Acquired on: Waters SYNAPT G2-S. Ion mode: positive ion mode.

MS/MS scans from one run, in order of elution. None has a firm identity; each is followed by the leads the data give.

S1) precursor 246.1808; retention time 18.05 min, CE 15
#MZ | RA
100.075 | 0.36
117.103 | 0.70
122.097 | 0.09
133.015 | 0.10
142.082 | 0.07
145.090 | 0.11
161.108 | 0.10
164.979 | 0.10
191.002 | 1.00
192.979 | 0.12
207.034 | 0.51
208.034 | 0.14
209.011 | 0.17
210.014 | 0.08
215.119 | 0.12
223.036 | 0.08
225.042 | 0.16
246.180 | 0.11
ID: Small ions: 117.103 C5H13N2O+.

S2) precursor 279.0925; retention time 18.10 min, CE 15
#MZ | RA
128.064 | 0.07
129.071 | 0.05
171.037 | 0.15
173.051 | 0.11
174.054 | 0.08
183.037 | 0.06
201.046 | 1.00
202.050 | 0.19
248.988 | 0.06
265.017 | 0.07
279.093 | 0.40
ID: [M+H]+ of C18H15OP, probably Triphenylphosphine oxide, O=P(c1ccccc1)(c1ccccc1)c1ccccc1. Likely class: Benzene and substituted derivatives. This scan alone may not settle the call.
Chance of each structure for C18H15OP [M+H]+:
Triphenylphosphine oxide, O=P(c1ccccc1)(c1ccccc1)c1ccccc1 0.82
not listed 0.18

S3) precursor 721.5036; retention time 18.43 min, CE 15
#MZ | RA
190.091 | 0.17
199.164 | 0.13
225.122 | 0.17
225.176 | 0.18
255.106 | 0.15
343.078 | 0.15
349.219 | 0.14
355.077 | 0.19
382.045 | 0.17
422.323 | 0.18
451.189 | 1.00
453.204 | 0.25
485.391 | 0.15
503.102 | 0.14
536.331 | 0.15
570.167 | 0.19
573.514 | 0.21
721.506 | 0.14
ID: No confident match or formula.

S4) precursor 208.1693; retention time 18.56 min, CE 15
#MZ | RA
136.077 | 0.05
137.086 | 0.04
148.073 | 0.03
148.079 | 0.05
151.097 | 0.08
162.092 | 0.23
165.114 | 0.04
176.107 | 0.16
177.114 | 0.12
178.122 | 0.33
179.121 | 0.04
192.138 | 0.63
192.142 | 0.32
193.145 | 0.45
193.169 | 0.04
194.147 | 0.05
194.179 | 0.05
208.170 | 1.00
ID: Best ion formula, uncertain: C13H22NO+. Another ion of the same compound would help confirm this.

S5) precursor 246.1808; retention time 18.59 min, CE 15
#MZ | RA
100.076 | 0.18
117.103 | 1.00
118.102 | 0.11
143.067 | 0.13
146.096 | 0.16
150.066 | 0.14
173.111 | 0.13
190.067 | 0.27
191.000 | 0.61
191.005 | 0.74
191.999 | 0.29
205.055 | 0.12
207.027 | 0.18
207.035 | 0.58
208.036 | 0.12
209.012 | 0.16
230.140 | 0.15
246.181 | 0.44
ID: Small ions: 117.103 C5H13N2O+, 100.076 C5H10NO+.

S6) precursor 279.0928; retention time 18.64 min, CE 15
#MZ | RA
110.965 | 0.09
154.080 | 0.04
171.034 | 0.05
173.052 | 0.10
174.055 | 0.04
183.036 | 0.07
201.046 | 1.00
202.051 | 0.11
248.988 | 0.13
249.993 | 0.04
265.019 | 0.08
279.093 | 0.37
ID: Tentatively Triphenylphosphine oxide, O=P(c1ccccc1)(c1ccccc1)c1ccccc1 (C18H15OP, [M+H]+). Likely class: Benzene and substituted derivatives. This scan alone may not settle the call.
Chance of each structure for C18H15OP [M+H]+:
Triphenylphosphine oxide, O=P(c1ccccc1)(c1ccccc1)c1ccccc1 0.54
not listed 0.46

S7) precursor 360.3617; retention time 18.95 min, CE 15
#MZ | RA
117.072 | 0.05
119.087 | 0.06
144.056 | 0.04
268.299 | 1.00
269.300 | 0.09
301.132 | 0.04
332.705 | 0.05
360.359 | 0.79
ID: Tentatively Cetalkonium, CCCCCCCCCCCCCCCC[N+](C)(C)Cc1ccccc1 or a related isomer (C25H46N, [M]+). Likely class: Benzene and substituted derivatives.
Chance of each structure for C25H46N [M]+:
Cetalkonium, CCCCCCCCCCCCCCCC[N+](C)(C)Cc1ccccc1 0.56
not listed 0.44

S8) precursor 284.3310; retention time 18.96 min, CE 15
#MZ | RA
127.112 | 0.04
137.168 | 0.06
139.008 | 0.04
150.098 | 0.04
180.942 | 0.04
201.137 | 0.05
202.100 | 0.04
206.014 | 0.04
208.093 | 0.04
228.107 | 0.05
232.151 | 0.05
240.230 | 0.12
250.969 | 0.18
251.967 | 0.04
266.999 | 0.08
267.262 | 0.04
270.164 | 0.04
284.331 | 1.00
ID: Unknown.
